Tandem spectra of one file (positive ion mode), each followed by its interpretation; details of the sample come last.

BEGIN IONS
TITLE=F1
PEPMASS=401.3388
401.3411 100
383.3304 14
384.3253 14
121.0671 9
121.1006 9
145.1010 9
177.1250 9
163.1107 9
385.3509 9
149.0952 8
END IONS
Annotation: Composition C27H45O2+; not identified further. A better scan would help confirm this. Elutes at 536 s.

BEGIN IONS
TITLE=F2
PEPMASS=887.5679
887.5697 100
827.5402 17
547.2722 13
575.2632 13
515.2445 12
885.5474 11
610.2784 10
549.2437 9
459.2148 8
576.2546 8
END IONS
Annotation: Peaks explained: 827.5402 C53H71N4O4+, 575.2632 C35H35N4O4+, 515.2445 C33H31N4O2+. Ion formula probably C55H75N4O6+. Estimated probability 0.51. Elutes at 543 s.
Structure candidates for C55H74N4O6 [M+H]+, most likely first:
C=Cc1c(C)c2cc3nc(c4c5[nH]c(cc6nc(cc1[nH]2)C(CO)=C6CC)c(C)c5C(O)=C4C(=O)OC)C(CCC(=O)OCC=C(C)CCCC(C)CCCC(C)CCCC(C)C)C3C: 0.14
Bacteriochlorophyll B, CC=C1c2cc3[nH]c4c(c3C)C(=O)C(C(=O)OC)c4c3nc(cc4[nH]c(cc(n2)C1C)c(C(C)=O)c4C)C(C)C3CCC(=O)OCC=C(C)CCCC(C)CCCC(C)CCCC(C)C: 0.07
C=Cc1c2[nH]c(c1C)C=C1NC(=C3c4[nH]c(c(C)c4C(=O)C3C(=O)OC)C=c3[nH]c(c(C=O)c3CC)=C2)C(CCC(=O)OCC=C(C)CCCC(C)CCCC(C)CCCC(C)C)C1C: 0.04
other: 0.75

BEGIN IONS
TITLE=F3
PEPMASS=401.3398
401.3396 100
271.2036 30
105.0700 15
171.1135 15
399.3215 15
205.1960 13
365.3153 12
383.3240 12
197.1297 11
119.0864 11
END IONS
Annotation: Main product ions: 271.2036 C19H27O+, 105.0700 C8H9+. Composition C27H45O2+; not identified further. Elutes at 539 s.

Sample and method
Source: Alcyonacea (coral)
Mass spectrometer: maXis 4G
Study design: Extracts of coral samples and some cyanobacterial collections were profiled by LC-MS/MS for a GNPS molecular networking survey.
Preparation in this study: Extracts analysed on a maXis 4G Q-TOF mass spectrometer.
Method: maXis 4G, LC-MS/MS
Material: coral extract
Study: SIO coral
Keywords: coral
Repository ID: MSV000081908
